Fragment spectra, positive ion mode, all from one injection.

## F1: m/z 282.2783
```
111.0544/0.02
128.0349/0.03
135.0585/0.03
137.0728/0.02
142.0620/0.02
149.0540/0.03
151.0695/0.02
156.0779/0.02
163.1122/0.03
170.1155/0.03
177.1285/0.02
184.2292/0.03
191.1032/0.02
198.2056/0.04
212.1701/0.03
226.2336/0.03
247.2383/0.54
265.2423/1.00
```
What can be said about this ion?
Best ion formula, uncertain: C18H36NO+. Possibly formed in the source. RT 64.4 min.

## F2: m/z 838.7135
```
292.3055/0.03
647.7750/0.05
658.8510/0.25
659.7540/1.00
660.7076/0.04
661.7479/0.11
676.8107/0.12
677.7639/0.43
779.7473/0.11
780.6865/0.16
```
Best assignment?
Composition C50H96NO8+; not identified further. This scan alone may not settle the call. Much of the strong signal is not assigned to this ion. RT 64.6 min.

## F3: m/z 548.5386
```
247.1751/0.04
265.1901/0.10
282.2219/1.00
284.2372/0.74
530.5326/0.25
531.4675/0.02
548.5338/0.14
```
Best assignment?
Composition C36H70NO2+; not identified further. This scan alone may not settle the call. RT 64.8 min.

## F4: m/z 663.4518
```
95.0851/0.02
383.1400/0.11 C22H24O4P+
439.2023/0.47 C26H32O4P+
495.2646/1.00 C30H40O4P+
551.3278/0.15 C34H48O4P+
```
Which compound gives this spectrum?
Likely Tris(2,4-di-tert-butylphenyl)phosphate, CC(C)(C)c1ccc(OP(=O)(Oc2ccc(C(C)(C)C)cc2C(C)(C)C)Oc2ccc(C(C)(C)C)cc2C(C)(C)C)c(C(C)(C)C)c1 or a close isomer (C42H63O4P, [M+H]+). Likely class: Organic phosphoric acids and derivatives. (p = 0.83). RT 64.8 min.
Ranked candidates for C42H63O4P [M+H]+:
43% Tris(2,4-di-tert-butylphenyl)phosphate, CC(C)(C)c1ccc(OP(=O)(Oc2ccc(C(C)(C)C)cc2C(C)(C)C)Oc2ccc(C(C)(C)C)cc2C(C)(C)C)c(C(C)(C)C)c1
3% tris(3,5-ditert-butylphenyl) phosphate, CC(C)(C)c1cc(OP(=O)(Oc2cc(C(C)(C)C)cc(C(C)(C)C)c2)Oc2cc(C(C)(C)C)cc(C(C)(C)C)c2)cc(C(C)(C)C)c1
54% something else

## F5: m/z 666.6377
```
132.9834/0.04
150.0637/0.04
160.8323/0.04
176.2095/0.05
213.9493/0.04
257.1496/0.04
283.2597/0.04
311.2940/1.00 C20H39O2+
312.3258/0.07 C20H42NO+
327.1695/0.05
354.3725/0.05 C23H48NO+
479.7621/0.04
497.2733/0.14
498.2740/0.19
553.3339/0.09
554.3381/0.12
648.6669/0.35
666.6402/0.21 precursor
```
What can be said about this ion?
Best ion formula, uncertain: C42H84NO4+. (p = 0.66). RT 64.9 min.
Ranked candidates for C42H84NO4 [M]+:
36% dimethylbis[2-(octadecanoyloxy)ethyl]azanium, CCCCCCCCCCCCCCCCCC(=O)OCC[N+](C)(C)CCOC(=O)CCCCCCCCCCCCCCCCC
64% something else

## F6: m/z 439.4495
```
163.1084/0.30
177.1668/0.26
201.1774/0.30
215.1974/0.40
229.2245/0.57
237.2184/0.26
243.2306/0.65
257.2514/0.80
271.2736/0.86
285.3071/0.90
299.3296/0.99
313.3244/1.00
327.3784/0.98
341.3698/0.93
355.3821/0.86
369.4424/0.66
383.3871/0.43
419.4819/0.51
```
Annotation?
Composition C29H59O2+; not identified further. This scan alone may not settle the call. Much of the strong signal is not assigned to this ion. RT 65.0 min.

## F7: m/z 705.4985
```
184.0732/0.18
327.0776/0.34 C18H16O4P+
453.2184/0.79 C27H34O4P+
579.3594/1.00 C36H52O4P+
705.4998/0.65 precursor
```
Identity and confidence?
Best ion formula, uncertain: C45H70O4P+. This scan alone may not settle the call. (p = 0.71). RT 65.1 min.
Ranked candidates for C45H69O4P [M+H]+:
5% tris(4-nonylphenyl) phosphate, CCCCCCCCCc1ccc(OP(=O)(Oc2ccc(CCCCCCCCC)cc2)Oc2ccc(CCCCCCCCC)cc2)cc1
5% tris(2-nonylphenyl) phosphate, CCCCCCCCCc1ccccc1OP(=O)(Oc1ccccc1CCCCCCCCC)Oc1ccccc1CCCCCCCCC
90% something else

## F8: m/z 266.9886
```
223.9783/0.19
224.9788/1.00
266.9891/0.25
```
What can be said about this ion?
Reads as inorganic or metal-containing ion. (p = 0.80). RT 65.2 min.

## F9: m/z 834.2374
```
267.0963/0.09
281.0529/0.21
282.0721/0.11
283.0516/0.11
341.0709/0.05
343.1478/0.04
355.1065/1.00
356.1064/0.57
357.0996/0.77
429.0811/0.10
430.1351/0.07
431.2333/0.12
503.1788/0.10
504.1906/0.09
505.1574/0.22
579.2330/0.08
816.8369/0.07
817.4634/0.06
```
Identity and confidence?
Reads as siloxane background ion. This scan alone may not settle the call. (p = 0.93). RT 65.2 min.

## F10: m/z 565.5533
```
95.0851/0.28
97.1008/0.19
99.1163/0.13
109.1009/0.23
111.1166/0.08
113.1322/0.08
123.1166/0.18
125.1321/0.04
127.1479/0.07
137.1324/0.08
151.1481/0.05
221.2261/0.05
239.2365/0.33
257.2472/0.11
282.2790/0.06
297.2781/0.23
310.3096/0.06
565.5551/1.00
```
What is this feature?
Candidate ion formulas, none certain: C37H73O3+ 0.81. If right, neutral C37H72O3, [M+H]+. Under C37H73O3+: peaks explained: 297.2781 C19H37O2+, 257.2472 C16H33O2+, 239.2365 C16H31O+, 221.2261 C16H29+, 151.1481 C11H19+, 137.1324 C10H17+, 127.1479 C9H19+, 125.1321 C9H17+, 123.1166 C9H15+, 113.1322 C8H17+, 111.1166 C8H15+, 109.1009 C8H13+, 99.1163 C7H15+, 97.1008 C7H13+, 95.0851 C7H11+. RT 65.3 min.

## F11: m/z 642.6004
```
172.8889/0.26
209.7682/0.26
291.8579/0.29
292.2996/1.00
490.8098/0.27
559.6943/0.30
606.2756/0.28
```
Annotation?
Composition C39H80NO5+; not identified further. RT 65.3 min.

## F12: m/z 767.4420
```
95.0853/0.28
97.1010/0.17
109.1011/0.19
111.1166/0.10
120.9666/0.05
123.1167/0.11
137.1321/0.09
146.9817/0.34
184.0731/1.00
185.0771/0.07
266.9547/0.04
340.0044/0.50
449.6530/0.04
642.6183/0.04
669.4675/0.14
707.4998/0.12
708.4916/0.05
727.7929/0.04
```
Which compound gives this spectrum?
Precursor loses H3PO4 to 669.4675. Small ions: 137.1321 C10H17+, 123.1167 C9H15+, 111.1166 C8H15+, 109.1011 C8H13+, 97.1010 C7H13+, 95.0853 C7H11+. RT 65.3 min.

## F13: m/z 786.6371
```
184.0166/0.04
294.3188/0.02
339.3425/0.02
364.2950/0.12
367.3667/0.04
392.3444/1.00
395.3823/0.30
420.3591/0.18 C23H51NO3P+
423.4360/0.05
448.4050/0.15
474.4376/0.16
645.6833/0.03
768.7223/0.20
```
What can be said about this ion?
A weak lead: PE O-40:2, C45H88NO7P, [M+H]+. This scan alone may not settle the call. (p = 0.52). RT 65.4 min.

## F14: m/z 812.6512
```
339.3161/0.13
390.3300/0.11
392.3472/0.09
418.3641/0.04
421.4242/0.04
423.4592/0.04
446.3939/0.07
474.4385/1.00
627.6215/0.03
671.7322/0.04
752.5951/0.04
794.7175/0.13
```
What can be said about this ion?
Composition C47H91NO7P+; not identified further. This scan alone may not settle the call. RT 65.4 min.

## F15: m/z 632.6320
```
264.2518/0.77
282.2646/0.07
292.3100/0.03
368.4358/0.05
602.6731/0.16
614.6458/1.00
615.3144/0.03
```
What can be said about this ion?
Composition C42H82NO2+; not identified further. This scan alone may not settle the call. Much of the strong signal is not assigned to this ion. RT 65.7 min.

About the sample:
Organism or sample type: Homo sapiens
MS platform: LTQ Orbitrap Velos
Time: 3 hours
Treatment: MERS-CoV expressing RFP infection
Material: Calu-3 2B4 cells
Method: lipidomics, positive mode
Title: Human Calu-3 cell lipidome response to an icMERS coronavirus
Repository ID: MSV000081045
